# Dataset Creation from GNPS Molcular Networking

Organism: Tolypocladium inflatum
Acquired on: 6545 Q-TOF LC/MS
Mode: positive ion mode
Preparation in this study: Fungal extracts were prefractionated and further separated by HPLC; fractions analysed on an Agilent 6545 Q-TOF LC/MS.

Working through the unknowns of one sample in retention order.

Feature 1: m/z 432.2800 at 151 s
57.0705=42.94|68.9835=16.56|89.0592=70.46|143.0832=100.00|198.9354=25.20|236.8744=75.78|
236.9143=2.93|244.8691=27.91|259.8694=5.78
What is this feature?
Tentative composition C18H42NO10+. A better scan would help confirm this. Some main peaks are unassigned, so the spectrum may be mixed.

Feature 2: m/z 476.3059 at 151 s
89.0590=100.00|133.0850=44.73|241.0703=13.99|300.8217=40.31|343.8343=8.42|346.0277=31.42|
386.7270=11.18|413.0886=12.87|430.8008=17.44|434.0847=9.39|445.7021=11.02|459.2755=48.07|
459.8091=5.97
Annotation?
Tentatively decaethylene glycol, OCCOCCOCCOCCOCCOCCOCCOCCOCCOCCO (C20H42O11, [M+NH4]+).

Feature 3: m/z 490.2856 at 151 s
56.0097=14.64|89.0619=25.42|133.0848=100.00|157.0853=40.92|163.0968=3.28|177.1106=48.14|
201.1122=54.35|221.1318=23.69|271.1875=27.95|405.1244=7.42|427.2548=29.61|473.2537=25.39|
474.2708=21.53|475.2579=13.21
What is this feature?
Tentative composition C20H44NO12+. A better scan would help confirm this.

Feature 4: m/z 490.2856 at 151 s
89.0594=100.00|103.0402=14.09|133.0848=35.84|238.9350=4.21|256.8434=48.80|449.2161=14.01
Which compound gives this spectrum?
Tentative composition C20H44NO12+. A better scan would help confirm this.

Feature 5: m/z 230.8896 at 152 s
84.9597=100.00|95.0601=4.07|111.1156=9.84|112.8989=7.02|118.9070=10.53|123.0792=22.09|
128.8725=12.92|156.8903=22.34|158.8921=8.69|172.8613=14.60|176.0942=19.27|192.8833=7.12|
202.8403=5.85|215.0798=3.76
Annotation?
Likely inorganic or metal-containing ion. Confidence 0.80.

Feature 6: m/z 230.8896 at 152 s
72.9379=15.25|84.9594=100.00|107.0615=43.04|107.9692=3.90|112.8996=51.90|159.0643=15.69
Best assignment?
Likely inorganic or metal-containing ion. Confidence 0.80.

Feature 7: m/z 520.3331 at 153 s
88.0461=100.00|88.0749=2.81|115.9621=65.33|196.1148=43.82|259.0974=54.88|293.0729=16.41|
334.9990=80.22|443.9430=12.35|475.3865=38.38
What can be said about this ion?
The ion is C22H50NO12+. A better scan would help confirm this. Some main peaks are unassigned, so the spectrum may be mixed.

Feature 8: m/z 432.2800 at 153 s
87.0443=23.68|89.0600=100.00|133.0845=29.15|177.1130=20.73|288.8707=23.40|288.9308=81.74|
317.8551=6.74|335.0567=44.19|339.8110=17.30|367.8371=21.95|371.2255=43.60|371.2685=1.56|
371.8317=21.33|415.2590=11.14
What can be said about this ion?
Tentative composition C18H42NO10+. A better scan would help confirm this.
